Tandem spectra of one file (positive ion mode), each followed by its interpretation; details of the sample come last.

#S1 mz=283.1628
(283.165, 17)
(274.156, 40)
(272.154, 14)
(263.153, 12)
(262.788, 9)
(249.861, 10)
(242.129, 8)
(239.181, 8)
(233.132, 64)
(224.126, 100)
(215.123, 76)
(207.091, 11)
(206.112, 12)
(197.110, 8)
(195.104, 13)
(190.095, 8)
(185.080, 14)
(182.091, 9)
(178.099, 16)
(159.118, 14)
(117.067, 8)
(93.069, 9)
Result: Ion formula probably C12H24N2NaO4+. This scan alone may not settle the call. Much of the strong signal is not assigned to this ion. RT 5.3 min.

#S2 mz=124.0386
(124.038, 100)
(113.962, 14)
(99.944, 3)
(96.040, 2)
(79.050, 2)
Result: The ion is C6H6NO2+. This scan alone may not settle the call. RT 5.5 min.

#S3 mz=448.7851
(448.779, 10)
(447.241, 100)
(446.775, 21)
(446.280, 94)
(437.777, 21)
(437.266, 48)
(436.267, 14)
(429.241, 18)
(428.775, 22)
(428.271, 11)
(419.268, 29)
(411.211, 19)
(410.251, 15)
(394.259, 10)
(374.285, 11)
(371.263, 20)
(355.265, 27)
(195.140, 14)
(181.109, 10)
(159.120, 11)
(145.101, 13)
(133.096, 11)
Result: By mass alone: 145.101 C11H13+. No formula scored well. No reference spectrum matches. RT 5.3 min.

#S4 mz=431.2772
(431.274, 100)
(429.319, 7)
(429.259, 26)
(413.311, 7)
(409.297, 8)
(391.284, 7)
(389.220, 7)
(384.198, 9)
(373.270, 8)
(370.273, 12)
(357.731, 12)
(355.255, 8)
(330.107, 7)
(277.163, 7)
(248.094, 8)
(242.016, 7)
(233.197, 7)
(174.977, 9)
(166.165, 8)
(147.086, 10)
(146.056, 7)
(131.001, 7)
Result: Ion formula probably C24H40NaO5+. This scan alone may not settle the call. RT 5.4 min.

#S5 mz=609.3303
(609.333, 36) [C33H45N4O7+ precursor]
(485.249, 11)
(484.246, 34)
(466.122, 6)
(463.173, 5) [C27H27O7+]
(461.656, 5)
(432.655, 7)
(428.128, 6)
(372.074, 5)
(353.011, 6)
(304.173, 17)
(303.169, 76)
(287.140, 7)
(220.123, 5)
(207.114, 5) [C11H15N2O2+]
(182.080, 18)
(181.108, 12)
(180.103, 100) [C10H14NO2+]
(180.077, 7) [C8H10N3O2+]
(164.998, 5)
(164.074, 12)
(124.076, 12) [C7H10NO+]
Result: Ion formula probably C33H45N4O7+. RT 4.7 min.
Possible structures for C33H44N4O7 [M+H]+ (probability): CCC1=C(C)C(Cc2[nH]c(Cc3[nH]c(CC4NC(=O)C(C)=C4CCO)c(C)c3CCC(=O)O)c(CCC(=O)O)c2C)NC1=O 19%; none of these 81%

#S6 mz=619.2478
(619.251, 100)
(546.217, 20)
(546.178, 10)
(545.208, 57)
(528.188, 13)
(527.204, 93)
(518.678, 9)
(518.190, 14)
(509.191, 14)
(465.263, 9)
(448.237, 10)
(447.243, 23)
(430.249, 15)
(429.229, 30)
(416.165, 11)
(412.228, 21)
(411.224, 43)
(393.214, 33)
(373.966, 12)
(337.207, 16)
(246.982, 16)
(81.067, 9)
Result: Mass differences fit C3H9NO2 to 528.188, C8H13NO5 to 416.165. No formula scored well. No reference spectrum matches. RT 4.9 min.

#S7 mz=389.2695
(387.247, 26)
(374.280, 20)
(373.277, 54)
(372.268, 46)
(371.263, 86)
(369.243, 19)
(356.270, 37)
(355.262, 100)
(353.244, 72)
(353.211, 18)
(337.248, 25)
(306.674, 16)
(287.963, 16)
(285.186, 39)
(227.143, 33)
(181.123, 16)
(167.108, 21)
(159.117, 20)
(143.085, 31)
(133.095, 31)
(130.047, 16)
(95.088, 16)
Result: The ion is C24H37O4+. RT 4.7 min.

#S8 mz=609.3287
(609.336, 45)
(560.239, 9)
(545.208, 15)
(515.323, 11)
(508.385, 10)
(508.356, 15)
(485.240, 10)
(484.247, 19)
(448.654, 10)
(447.226, 13)
(429.227, 12)
(413.275, 24) [C20H37N4O5+]
(359.158, 11)
(355.259, 11) [C19H35N2O4+]
(304.178, 20)
(303.172, 72)
(287.141, 16)
(266.158, 9) [C11H24NO6+]
(182.083, 18)
(181.103, 14) [C14H13+]
(180.104, 100)
(164.069, 9)
Result: Ion formula probably C33H45N4O7+. This scan alone may not settle the call. RT 4.7 min.
Possible structures for C33H44N4O7 [M+H]+ (probability): CCC1=C(C)C(Cc2[nH]c(Cc3[nH]c(CC4NC(=O)C(C)=C4CCO)c(C)c3CCC(=O)O)c(CCC(=O)O)c2C)NC1=O 12%; none of these 88%

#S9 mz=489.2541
(470.089, 7)
(435.279, 9)
(407.333, 8)
(391.293, 9)
(374.264, 12)
(373.276, 88) [C21H41O3S+]
(373.224, 9) [C19H33O7+]
(367.197, 12) [C20H31O4S+]
(364.436, 8)
(355.263, 100) [C21H39O2S+]
(313.219, 24) [C18H33O2S+]
(308.130, 8)
(299.204, 9) [C17H31O2S+]
(254.208, 8)
(241.164, 7) [C14H25OS+]
(171.117, 12) [C13H15+]
(159.118, 19) [C12H15+]
(155.086, 7) [C12H11+]
(145.106, 11)
(145.035, 7)
(135.119, 12)
(133.097, 11)
Result: C24H41O8S+; most likely C24H40O8S as [M+H]+. No structure assigned. Class: Steroids and steroid derivatives. This scan alone may not settle the call. RT 4.9 min.

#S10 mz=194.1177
(194.116, 100) [C11H16NO2+ precursor]
(177.966, 5)
(169.940, 5)
(149.008, 10)
(148.025, 7)
(135.042, 42) [C8H7O2+ (C3H9N lost)]
(118.089, 9)
Result: Ion formula probably C11H16NO2+. RT 5.0 min.

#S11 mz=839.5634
(839.567, 10) [C48H80NaO10+ precursor]
(837.060, 13)
(836.560, 16)
(819.504, 5)
(632.915, 7)
(632.417, 7)
(465.255, 9)
(449.281, 3)
(448.248, 3)
(447.245, 5) [C27H36NaO4+]
(433.284, 9)
(432.282, 26)
(431.278, 100)
(429.268, 5) [C19H41O10+]
(429.233, 6)
(373.276, 11) [C24H37O3+]
(355.263, 13)
Result: The ion is C48H80NaO10+. This scan alone may not settle the call. RT 5.2 min.

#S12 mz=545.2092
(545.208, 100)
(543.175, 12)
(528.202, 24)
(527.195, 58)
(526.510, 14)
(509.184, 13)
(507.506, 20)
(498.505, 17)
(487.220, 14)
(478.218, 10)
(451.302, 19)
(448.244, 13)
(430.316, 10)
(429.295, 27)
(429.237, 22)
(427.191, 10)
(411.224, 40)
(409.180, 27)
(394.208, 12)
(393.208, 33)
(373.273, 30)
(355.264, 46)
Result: Mass differences fit H2O to 527.195, 2 H2O to 509.184. No formula scored well. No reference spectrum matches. RT 4.8 min.

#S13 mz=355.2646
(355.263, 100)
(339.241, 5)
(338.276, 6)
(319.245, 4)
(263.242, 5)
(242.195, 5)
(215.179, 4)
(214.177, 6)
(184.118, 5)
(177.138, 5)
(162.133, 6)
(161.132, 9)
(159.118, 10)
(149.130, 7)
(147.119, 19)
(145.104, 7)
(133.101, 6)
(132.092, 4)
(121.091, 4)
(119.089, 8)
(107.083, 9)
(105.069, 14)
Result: Ion formula probably C24H35O2+. RT 5.3 min.

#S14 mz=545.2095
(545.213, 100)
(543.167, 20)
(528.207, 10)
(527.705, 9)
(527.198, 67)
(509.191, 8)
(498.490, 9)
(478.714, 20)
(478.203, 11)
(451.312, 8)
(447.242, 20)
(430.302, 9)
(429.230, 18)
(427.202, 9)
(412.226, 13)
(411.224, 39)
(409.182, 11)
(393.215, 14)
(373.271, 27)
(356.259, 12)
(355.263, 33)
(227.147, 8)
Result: Mass differences fit H2O to 527.198, 2 H2O to 509.191. No formula scored well. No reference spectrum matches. RT 4.8 min.

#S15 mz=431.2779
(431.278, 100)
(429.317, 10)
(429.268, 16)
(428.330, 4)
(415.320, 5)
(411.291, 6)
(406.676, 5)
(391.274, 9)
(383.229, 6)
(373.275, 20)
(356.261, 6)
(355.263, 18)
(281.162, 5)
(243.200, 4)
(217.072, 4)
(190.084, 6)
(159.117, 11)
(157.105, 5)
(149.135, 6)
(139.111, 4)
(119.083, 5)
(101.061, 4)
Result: The ion is C24H40NaO5+. This scan alone may not settle the call. RT 5.3 min.

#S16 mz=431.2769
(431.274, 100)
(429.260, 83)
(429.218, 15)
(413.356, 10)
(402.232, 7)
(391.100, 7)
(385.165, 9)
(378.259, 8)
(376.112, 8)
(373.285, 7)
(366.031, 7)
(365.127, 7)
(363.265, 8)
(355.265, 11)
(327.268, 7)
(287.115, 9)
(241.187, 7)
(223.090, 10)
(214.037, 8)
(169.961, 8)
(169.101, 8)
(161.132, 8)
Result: The ion is C24H40NaO5+. This scan alone may not settle the call. RT 5.4 min.

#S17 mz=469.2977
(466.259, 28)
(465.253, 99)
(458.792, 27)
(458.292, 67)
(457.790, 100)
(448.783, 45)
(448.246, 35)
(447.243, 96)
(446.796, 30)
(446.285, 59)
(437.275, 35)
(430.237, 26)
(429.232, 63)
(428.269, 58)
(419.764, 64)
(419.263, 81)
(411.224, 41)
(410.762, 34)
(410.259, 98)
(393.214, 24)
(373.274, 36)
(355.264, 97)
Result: No formula scored well. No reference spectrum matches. RT 5.1 min.

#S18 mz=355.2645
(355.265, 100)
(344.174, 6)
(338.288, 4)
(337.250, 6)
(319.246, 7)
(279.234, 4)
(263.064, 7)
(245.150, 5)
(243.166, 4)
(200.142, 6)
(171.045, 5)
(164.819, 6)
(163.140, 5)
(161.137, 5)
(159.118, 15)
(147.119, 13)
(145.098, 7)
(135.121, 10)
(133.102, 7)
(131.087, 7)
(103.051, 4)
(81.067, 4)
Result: Ion formula probably C24H35O2+. RT 5.3 min.

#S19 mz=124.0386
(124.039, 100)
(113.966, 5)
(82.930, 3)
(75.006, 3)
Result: Ion formula probably C6H6NO2+. RT 5.5 min.

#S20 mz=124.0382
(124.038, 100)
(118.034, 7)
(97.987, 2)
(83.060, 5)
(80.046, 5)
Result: Ion formula probably C6H6NO2+. This scan alone may not settle the call. RT 4.9 min.

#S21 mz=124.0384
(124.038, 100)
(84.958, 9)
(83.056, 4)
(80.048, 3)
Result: The ion is C6H6NO2+. This scan alone may not settle the call. RT 4.9 min.

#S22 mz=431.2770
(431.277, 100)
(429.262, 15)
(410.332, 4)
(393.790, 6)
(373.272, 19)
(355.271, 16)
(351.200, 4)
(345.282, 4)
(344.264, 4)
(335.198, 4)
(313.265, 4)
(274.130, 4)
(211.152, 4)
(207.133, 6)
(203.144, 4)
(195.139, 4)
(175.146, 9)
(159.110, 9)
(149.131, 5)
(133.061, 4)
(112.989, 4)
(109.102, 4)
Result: The ion is C24H40NaO5+. This scan alone may not settle the call. RT 5.3 min.

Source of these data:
Source: Mus musculus
Instrument: maXis
Preparation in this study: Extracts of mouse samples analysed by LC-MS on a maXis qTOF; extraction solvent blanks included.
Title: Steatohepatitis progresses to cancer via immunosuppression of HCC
Keywords: HCC, NAFLD, NASH
